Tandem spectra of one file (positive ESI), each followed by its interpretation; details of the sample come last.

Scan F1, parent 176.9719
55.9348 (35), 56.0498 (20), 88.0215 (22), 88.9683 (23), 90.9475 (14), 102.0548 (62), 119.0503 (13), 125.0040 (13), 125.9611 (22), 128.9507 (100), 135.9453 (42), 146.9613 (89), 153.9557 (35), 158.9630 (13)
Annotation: Reads as inorganic or metal-containing ion. Elutes at 3.3 min.

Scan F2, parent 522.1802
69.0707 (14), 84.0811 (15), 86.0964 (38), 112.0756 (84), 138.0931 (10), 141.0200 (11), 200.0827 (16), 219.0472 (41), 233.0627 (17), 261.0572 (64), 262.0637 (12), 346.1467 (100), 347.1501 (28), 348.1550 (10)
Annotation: Mass differences fit C6H8O6 to 346.1467. By mass alone: 86.0964 C5H12N+, 84.0811 C5H10N+, 69.0707 C5H9+. Often a marker: 86.0964 (leucine or isoleucine immonium); isomers are possible. Elutes at 3.3 min.

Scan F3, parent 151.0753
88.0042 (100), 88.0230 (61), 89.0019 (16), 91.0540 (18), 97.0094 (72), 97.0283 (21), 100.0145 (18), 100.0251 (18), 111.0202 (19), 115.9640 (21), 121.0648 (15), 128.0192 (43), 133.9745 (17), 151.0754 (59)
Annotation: The ion is C9H11O2+. May be an in-source fragment. Much of the strong signal is not assigned to this ion. Elutes at 3.2 min.

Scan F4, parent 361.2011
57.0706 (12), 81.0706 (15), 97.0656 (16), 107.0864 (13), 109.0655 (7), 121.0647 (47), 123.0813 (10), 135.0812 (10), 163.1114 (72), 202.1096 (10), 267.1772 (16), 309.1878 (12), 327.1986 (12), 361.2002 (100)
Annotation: Tentatively Cortisone, CC12CCC(=O)C=C1CCC1C2C(=O)CC2(C)C1CCC2(O)C(=O)CO (C21H28O5, [M+H]+). Elutes at 3.3 min.
Chance of each structure for C21H28O5 [M+H]+: Cortisone, CC12CCC(=O)C=C1CCC1C2C(=O)CC2(C)C1CCC2(O)C(=O)CO 54%; aldosterone hemiacetal, CC12CCC(=O)C=C1CCC1C2C2CC3(C(O)O2)C(C(=O)CO)CCC13 7%; Cinerin ii, CC=CCC1=C(C)C(OC(=O)C2C(C=C(C)C(=O)OC)C2(C)C)CC1=O 4%; CC12CCC(=O)C=C1CCC1C2C(=O)CC2(CO)C(C(=O)CO)CCC12 (in silico) 3%; other 32%
Peak assignments: 57.0706 C4H9+; 81.0706 C6H9+; 97.0656 C6H9O+; 107.0864 C8H11+; 109.0655 C7H9O+; 121.0647 C8H9O+; 123.0813 C8H11O+; 135.0812 C9H11O+; 163.1114 C11H15O+; 361.2002 C21H29O5+ (precursor)

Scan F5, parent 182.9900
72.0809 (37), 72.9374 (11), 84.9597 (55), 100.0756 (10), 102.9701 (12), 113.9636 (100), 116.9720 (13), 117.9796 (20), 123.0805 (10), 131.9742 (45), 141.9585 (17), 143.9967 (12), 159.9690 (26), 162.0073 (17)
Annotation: Reads as inorganic or metal-containing ion. Elutes at 3.2 min.

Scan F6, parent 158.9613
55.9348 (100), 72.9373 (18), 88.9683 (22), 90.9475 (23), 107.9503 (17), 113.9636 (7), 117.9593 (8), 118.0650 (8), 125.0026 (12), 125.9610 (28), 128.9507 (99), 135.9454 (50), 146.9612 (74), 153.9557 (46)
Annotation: Reads as inorganic or metal-containing ion. Elutes at 3.3 min.

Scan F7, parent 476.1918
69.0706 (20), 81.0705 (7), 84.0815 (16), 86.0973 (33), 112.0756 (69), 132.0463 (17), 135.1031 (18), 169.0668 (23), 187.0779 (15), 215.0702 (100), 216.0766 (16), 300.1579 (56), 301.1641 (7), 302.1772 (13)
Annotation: Likely formula C24H29NO9 ([M+H]+, ion C24H30NO9+). Elutes at 3.2 min.
Peak assignments: 69.0706 C5H9+; 81.0705 C6H9+; 84.0815 C5H10N+; 86.0973 C5H12N+; 112.0756 C6H10NO+; 215.0702 C13H11O3+; 216.0766 C13H12O3+•; 300.1579 C18H22NO3+

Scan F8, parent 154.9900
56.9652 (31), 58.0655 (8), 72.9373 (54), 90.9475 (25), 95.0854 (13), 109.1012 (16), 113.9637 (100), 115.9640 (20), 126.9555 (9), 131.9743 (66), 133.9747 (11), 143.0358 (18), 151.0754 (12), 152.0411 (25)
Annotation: Likely iron adduct ion: FeC4H7N2O+. Elutes at 3.2 min.

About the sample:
Organism or sample type: Homo sapiens
Acquired on: Q Exactive
Preparation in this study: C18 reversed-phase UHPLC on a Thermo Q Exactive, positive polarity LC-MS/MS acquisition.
This injection: material: blood plasma; method: C18 RP-UHPLC, positive mode, Q Exactive
Dataset: ONR HumanStudy
